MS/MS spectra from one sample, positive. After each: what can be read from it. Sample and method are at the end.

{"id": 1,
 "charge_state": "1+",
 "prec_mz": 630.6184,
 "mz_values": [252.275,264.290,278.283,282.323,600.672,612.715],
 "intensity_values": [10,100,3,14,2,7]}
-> Ion formula C42H80NO2+; adduct and structure open. A better scan would help confirm this. Some main peaks are unassigned, so the spectrum may be mixed. tR 1953 s.

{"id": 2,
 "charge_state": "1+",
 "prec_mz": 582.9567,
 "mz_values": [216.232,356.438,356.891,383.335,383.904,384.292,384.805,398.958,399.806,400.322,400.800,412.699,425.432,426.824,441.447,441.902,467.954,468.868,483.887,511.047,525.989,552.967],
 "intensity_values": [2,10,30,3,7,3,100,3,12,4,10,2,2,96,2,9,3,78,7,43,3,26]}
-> Likely inorganic or metal-containing ion. tR 1953 s.

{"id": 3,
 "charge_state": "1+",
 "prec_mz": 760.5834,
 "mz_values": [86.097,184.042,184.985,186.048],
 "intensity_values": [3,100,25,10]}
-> Ion formula C42H83NO8P+; adduct and structure open. A better scan would help confirm this. tR 1955 s.

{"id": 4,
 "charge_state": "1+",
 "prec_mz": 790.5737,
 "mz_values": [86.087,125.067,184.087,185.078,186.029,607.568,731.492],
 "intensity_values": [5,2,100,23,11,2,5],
 "annotation": ["","","C13H12O+•","","","",""]}
-> Best ion formula, uncertain: C46H81NO7P+. tR 1955 s.

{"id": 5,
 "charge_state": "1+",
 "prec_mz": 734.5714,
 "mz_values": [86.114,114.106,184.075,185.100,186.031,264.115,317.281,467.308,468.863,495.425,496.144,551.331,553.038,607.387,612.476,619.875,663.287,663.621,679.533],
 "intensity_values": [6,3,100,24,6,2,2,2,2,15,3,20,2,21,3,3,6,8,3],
 "annotation": ["","","C12H10NO+","","C7H9NO3P+","","","","","","","","","","","","","",""]}
-> Best ion formula, uncertain: C40H81NO8P+. Class: Glycerophospholipids. tR 1955 s.

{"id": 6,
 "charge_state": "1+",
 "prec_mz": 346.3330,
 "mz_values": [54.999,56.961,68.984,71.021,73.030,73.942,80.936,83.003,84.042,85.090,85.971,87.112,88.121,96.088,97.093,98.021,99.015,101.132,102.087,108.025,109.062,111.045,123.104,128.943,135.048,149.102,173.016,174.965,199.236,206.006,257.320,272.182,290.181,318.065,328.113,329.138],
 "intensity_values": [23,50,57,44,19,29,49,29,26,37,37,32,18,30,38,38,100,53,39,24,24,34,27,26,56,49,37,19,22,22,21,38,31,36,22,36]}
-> Not annotated. tR 1956 s.

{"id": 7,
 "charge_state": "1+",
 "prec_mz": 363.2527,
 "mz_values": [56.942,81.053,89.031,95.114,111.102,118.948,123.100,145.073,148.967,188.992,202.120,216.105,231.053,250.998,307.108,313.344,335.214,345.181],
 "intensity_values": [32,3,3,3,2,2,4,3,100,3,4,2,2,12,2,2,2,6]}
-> Best ion formula, uncertain: C22H35O4+. Some main peaks are unassigned, so the spectrum may be mixed. tR 1956 s.

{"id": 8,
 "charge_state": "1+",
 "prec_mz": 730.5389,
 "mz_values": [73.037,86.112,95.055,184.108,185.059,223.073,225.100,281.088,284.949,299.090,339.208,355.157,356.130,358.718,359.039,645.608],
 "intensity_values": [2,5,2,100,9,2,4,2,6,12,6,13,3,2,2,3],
 "annotation": ["","","","","C12H9O2+","","","","","","C19H32O3P+","","","","",""]}
-> Best ion formula, uncertain: C40H77NO8P+. Class: Glycerophospholipids. tR 1956 s.

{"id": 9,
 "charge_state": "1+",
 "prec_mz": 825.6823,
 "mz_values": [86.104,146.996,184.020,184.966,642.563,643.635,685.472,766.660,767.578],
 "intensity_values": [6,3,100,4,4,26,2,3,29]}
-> Ion formula C46H95N2NaO6P+; adduct and structure open. Another ion of the same compound would help confirm this. tR 1958 s.

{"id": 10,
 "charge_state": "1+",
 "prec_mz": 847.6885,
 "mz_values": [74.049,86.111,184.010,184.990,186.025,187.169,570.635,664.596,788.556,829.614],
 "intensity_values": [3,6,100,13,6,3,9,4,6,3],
 "annotation": ["","","C6H4N2O5+•","","","","","","",""]}
-> Best ion formula, uncertain: C47H96N2O8P+. tR 1958 s.

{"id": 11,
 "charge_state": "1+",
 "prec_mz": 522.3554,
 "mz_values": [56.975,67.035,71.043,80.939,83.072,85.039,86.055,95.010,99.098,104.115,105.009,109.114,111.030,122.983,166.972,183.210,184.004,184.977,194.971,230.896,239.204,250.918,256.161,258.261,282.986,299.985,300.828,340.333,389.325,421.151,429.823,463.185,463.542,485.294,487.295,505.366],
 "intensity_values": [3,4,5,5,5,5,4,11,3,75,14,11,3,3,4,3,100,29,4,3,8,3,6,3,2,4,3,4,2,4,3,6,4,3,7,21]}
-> Best ion formula, uncertain: C26H53NO7P+. A better scan would help confirm this. tR 1964 s.

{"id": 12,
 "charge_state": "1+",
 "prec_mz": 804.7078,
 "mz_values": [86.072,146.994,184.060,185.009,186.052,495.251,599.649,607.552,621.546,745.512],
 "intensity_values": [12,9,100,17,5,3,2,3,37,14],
 "annotation": ["","","C8H10NO4+","","","","","","",""]}
-> Best ion formula, uncertain: C50H94NO6+. tR 1967 s.

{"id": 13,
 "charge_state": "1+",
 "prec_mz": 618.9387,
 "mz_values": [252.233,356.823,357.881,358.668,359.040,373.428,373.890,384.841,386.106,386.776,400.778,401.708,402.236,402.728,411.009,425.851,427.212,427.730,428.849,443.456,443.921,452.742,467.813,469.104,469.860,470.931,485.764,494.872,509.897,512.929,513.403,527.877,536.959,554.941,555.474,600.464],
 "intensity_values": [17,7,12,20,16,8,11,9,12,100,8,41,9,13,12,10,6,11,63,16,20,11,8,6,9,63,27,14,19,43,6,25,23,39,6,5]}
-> Likely inorganic or metal-containing ion. tR 1967 s.

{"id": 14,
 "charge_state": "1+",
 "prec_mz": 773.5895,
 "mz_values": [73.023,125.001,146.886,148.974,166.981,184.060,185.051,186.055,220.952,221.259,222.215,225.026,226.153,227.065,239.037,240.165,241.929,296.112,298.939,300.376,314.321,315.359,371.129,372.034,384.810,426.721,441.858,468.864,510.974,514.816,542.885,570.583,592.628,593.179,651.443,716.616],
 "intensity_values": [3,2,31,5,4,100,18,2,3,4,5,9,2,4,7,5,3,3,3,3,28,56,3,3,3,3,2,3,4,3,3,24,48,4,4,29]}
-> Best ion formula, uncertain: C43H83NO8P+. The selected precursor is its M+1 isotope peak. tR 1969 s.

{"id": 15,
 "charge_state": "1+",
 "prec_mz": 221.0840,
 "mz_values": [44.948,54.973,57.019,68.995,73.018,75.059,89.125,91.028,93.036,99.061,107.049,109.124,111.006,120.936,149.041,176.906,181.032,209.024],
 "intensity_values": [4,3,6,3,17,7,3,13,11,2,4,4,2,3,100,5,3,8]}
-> Tentative formulas, best first: C9H17O4S+, score 0.13. tR 1971 s.

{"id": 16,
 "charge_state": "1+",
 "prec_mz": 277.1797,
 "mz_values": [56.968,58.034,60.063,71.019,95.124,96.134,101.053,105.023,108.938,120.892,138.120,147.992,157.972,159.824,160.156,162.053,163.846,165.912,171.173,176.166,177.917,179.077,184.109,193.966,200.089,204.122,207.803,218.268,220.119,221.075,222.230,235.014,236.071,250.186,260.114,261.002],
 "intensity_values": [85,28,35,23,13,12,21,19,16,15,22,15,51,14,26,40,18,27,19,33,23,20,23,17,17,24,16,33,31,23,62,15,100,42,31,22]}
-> Best ion formula, uncertain: C17H25O3+. Some main peaks are unassigned, so the spectrum may be mixed. tR 1972 s.

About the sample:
Species: Homo sapiens
Acquired on: Orbitrap Eclipse
Preparation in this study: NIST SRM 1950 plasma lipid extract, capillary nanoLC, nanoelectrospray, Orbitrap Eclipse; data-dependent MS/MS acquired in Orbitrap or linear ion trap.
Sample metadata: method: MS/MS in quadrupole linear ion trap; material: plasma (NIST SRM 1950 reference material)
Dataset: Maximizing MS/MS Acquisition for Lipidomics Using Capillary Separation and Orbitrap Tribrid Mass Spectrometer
